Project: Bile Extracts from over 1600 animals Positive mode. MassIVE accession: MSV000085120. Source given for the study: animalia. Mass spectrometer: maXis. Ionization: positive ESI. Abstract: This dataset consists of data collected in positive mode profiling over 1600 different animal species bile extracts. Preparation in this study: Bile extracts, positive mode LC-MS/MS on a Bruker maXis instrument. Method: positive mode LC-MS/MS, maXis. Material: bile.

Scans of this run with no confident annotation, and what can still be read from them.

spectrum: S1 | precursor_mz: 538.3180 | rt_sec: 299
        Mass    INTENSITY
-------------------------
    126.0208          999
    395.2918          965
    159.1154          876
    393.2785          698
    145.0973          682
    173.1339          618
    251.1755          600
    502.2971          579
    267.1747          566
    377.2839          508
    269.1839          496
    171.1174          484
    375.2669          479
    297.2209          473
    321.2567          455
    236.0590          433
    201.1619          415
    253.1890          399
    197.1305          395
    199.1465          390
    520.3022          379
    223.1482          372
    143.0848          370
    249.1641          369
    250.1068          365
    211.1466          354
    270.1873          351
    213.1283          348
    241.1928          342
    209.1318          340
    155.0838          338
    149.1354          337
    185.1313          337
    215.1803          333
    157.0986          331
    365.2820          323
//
Ion formula C29H48NO6S+; adduct and structure open. Class: Steroids and steroid derivatives. A better scan would help confirm this.
Annotated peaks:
- m/z 126.0208 C2H8NO3S+
- m/z 143.0848 C11H11+
- m/z 155.0838 C12H11+
- m/z 159.1154 C12H15+
- m/z 173.1339 C10H21S+
- m/z 185.1313 C14H17+
- m/z 197.1305 C15H17+
- m/z 199.1465 C15H19+
- m/z 201.1619 C15H21+
- m/z 209.1318 C16H17+
- m/z 211.1466 C16H19+
- m/z 213.1283 C12H21OS+
- m/z 215.1803 C13H27S+
- m/z 223.1482 C17H19+
- m/z 236.0590 C8H14NO5S+
- m/z 241.1928 C18H25+
- m/z 250.1068 C13H16NO4+
- m/z 270.1873 C15H28NOS+
- m/z 365.2820 C26H37O+
- m/z 395.2918 C27H39O2+
- m/z 502.2971 C29H44NO4S+ loss of 2 H2O
- m/z 520.3022 C29H46NO5S+ loss of H2O
Structure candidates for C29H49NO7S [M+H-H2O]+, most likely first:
- 0.10 CC(C(=O)CCC(C)C1CCC2C3C(O)CC4CC(O)CCC4(C)C3CCC12C)C(=O)NCCS(=O)(=O)O (in silico)
- 0.90 none of these

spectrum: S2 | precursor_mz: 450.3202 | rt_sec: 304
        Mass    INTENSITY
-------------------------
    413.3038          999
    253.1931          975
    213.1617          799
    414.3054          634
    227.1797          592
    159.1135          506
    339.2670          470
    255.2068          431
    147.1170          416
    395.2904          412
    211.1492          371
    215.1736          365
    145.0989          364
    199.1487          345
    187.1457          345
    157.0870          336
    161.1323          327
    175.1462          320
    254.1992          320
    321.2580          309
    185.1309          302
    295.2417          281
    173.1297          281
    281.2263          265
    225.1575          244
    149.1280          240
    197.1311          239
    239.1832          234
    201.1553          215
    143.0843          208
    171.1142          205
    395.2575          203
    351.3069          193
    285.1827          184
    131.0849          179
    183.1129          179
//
Ion formula C26H44NO5+; adduct and structure open. A better scan would help confirm this. Much of the strong signal is not assigned to this ion.

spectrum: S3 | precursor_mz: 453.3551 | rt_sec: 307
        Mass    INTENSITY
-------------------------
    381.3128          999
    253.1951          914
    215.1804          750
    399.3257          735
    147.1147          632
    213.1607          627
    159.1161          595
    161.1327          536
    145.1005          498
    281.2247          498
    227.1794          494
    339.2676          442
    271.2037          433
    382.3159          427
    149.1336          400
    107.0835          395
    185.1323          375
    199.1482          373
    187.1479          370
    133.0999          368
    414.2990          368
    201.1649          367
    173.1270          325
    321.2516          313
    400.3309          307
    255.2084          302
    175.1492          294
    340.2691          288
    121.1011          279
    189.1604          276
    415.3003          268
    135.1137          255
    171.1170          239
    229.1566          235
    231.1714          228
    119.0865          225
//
Likely 5beta-cholestane-3alpha,7alpha,12alpha,24,26-pentol, CC(CO)C(O)CCC(C)C1CCC2C3C(O)CC4CC(O)CCC4(C)C3CC(O)C12C or a close isomer (C27H48O5, [M+H]+).

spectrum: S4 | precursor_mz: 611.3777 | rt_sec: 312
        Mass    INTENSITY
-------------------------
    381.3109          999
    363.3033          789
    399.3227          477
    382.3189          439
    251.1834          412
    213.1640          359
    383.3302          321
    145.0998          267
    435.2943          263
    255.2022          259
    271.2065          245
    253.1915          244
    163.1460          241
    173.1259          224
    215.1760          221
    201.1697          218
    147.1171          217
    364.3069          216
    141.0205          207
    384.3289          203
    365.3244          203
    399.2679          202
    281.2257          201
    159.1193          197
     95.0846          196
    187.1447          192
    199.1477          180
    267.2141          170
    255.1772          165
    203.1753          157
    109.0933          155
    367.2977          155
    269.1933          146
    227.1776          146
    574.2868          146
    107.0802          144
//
Tentative composition C33H55O10+. This ion alone may not settle the call.

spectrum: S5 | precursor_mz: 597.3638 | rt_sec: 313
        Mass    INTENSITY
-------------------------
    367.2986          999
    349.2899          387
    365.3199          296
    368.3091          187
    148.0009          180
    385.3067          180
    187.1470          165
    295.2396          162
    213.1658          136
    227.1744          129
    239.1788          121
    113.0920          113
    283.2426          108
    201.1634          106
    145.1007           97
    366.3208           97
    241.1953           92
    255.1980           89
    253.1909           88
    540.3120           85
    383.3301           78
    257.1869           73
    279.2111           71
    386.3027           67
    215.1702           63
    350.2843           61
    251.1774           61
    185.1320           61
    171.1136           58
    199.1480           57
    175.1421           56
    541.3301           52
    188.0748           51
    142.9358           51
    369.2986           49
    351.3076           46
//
Tentative composition C32H53O10+.
Annotated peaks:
- m/z 145.1007 C11H13+
- m/z 185.1320 C14H17+
- m/z 187.1470 C14H19+
- m/z 199.1480 C15H19+
- m/z 201.1634 C15H21+
- m/z 239.1788 C18H23+
- m/z 241.1953 C18H25+
- m/z 251.1774 C19H23+
- m/z 257.1869 C18H25O+
- m/z 279.2111 C21H27+
- m/z 283.2426 C21H31+
- m/z 295.2396 C22H31+
- m/z 365.3199 C27H41+
- m/z 367.2986 C26H39O+
- m/z 369.2986 C22H41O4+
- m/z 383.3301 C27H43O+
- m/z 385.3067 C26H41O2+
- m/z 541.3301 C29H49O9+ loss of C3H4O

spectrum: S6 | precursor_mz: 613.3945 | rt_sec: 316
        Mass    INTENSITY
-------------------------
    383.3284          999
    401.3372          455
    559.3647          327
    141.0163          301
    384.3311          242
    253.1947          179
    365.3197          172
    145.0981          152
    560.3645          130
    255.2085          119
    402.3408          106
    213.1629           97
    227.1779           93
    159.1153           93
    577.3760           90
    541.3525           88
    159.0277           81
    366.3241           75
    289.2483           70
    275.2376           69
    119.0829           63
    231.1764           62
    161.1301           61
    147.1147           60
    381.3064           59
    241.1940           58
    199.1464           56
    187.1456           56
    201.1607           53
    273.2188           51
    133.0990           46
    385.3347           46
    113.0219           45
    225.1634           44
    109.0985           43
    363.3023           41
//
[M+H]+ of C33H56O10; a weak lead is cholestane-3,7,12,25-tetrol-3-glucuronide, CC(CCCC(C)(C)O)C1CCC2C3C(O)CC4CC(OC5OC(C(=O)O)C(O)C(O)C5O)CCC4(C)C3CC(O)C12C or something close to it. Class: Steroids and steroid derivatives.
Annotated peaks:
- m/z 113.0219 C5H5O3+
- m/z 141.0163 C6H5O4+
- m/z 147.1147 C11H15+
- m/z 159.0277 C6H7O5+
- m/z 159.1153 C12H15+
- m/z 187.1456 C14H19+
- m/z 199.1464 C15H19+
- m/z 213.1629 C16H21+
- m/z 225.1634 C17H21+
- m/z 227.1779 C17H23+
- m/z 241.1940 C18H25+
- m/z 253.1947 C19H25+
- m/z 255.2085 C19H27+
- m/z 273.2188 C19H29O+
- m/z 275.2376 C19H31O+
- m/z 383.3284 C27H43O+
- m/z 401.3372 C27H45O2+
- m/z 541.3525 C33H49O6+ loss of H8O4
Structure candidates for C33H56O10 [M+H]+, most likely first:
- 0.19 cholestane-3,7,12,25-tetrol-3-glucuronide, CC(CCCC(C)(C)O)C1CCC2C3C(O)CC4CC(OC5OC(C(=O)O)C(O)C(O)C5O)CCC4(C)C3CC(O)C12C
- 0.81 none of these

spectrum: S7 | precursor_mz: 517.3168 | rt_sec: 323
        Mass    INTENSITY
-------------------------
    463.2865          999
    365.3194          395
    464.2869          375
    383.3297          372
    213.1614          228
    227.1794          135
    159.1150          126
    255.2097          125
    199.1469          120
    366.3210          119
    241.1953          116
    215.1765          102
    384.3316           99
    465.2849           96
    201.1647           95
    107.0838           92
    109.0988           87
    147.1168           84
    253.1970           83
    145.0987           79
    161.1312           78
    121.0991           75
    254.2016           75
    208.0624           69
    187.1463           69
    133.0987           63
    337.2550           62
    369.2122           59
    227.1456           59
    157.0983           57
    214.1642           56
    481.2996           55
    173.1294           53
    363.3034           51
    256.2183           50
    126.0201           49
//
Ion C27H49O7S+, likely [M+H]+ of C27H48O7S; structure open. Class: Steroids and steroid derivatives.
Annotated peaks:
- m/z 107.0838 C8H11+
- m/z 147.1168 C11H15+
- m/z 159.1150 C12H15+
- m/z 161.1312 C12H17+
- m/z 187.1463 C14H19+
- m/z 199.1469 C15H19+
- m/z 201.1647 C12H25S+
- m/z 213.1614 C16H21+
- m/z 215.1765 C16H23+
- m/z 227.1456 C13H23OS+
- m/z 227.1794 C17H23+
- m/z 253.1970 C16H29S+
- m/z 255.2097 C19H27+
- m/z 337.2550 C21H37OS+
- m/z 363.3034 C24H43S+
- m/z 365.3194 C24H45S+
- m/z 383.3297 C24H47OS+
- m/z 463.2865 C27H43O4S+ loss of 3 H2O
- m/z 465.2849 C23H45O7S+ loss of C4H4
- m/z 481.2996 C27H45O5S+ loss of 2 H2O
Structure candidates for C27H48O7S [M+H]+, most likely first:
- 0.13 CC(CCCC(C)C1CCC2C3C(O)CC4CC(O)CCC4(C)C3CC(O)C12C)COS(=O)(=O)O (in silico)
- 0.87 none of these

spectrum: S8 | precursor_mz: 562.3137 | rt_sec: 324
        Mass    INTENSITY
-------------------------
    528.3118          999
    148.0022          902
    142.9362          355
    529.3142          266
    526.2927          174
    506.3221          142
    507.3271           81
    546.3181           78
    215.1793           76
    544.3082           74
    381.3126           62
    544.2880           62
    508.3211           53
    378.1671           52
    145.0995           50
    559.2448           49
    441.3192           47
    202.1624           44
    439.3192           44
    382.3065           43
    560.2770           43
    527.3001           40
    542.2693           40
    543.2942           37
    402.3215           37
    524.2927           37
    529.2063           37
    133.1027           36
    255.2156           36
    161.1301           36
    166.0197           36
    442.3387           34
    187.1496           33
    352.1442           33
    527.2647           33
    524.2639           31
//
Tentative composition C29H49NNaO6S+. This ion alone may not settle the call.
